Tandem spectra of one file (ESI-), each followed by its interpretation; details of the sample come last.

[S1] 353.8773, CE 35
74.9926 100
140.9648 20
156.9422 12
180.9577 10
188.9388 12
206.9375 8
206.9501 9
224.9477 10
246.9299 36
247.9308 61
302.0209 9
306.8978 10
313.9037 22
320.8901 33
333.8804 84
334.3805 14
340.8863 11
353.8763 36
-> Likely inorganic or metal-containing ion. Confidence 0.65. RT = 23.8 min

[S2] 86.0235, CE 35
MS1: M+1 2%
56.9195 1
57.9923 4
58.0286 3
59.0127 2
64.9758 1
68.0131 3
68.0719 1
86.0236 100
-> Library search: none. No formula scored well. Precursor loses H2O to 68.0131, HCN to 59.0127, CO to 58.0286, C2H4 to 57.9923. Low-mass fragments fit 68.0131 C3H2NO-, 59.0127 C2H3O2-, 58.0286 C2H4NO-. RT = 24.0 min

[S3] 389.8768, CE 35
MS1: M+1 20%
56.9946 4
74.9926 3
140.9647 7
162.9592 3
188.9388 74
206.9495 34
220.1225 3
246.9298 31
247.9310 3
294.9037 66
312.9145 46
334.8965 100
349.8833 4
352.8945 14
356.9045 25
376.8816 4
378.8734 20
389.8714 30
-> Likely inorganic or metal-containing ion. Confidence 0.80. RT = 24.2 min

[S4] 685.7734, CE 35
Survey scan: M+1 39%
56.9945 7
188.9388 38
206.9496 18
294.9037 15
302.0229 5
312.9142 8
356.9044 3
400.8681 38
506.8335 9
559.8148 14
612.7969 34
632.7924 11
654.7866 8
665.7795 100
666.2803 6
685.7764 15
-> Likely inorganic or metal-containing ion. Confidence 0.80. RT = 24.4 min

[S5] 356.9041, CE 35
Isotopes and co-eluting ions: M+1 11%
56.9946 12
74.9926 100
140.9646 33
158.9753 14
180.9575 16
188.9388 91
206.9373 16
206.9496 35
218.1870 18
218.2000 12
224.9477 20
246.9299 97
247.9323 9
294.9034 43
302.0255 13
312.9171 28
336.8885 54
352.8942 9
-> Likely inorganic or metal-containing ion. Confidence 0.80. RT = 24.8 min

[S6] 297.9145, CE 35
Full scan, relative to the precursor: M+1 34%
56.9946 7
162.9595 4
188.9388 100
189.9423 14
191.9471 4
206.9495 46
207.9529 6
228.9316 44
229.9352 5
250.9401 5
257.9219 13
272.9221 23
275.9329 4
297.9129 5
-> Likely inorganic or metal-containing ion. Confidence 0.65. RT = 24.8 min

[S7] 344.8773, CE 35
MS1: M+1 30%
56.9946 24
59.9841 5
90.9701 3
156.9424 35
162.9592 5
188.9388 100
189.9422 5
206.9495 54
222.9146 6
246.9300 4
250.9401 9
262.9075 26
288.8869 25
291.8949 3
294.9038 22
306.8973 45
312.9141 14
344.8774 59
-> Likely inorganic or metal-containing ion. Confidence 0.80. RT = 24.9 min

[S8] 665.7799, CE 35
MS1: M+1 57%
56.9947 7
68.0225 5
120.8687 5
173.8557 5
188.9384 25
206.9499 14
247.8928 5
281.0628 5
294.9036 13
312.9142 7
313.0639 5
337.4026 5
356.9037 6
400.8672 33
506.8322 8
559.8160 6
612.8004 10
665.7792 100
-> Likely inorganic or metal-containing ion. Confidence 0.80. RT = 25.0 min

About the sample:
MS platform: Q Exactive
Study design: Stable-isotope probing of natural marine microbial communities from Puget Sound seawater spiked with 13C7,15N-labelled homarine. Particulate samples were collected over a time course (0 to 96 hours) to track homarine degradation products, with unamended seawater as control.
Treatment: 13C7,15N-labelled homarine
Material: marine particulate matter on filter
Setting: Puget Sound seawater, 8 m depth, summer
Dose: 90 nM
Latitude and longitude as deposited: 48.15 N, 123.01 W
Time: 6 hours
Method: HILIC negative mode DDA
Data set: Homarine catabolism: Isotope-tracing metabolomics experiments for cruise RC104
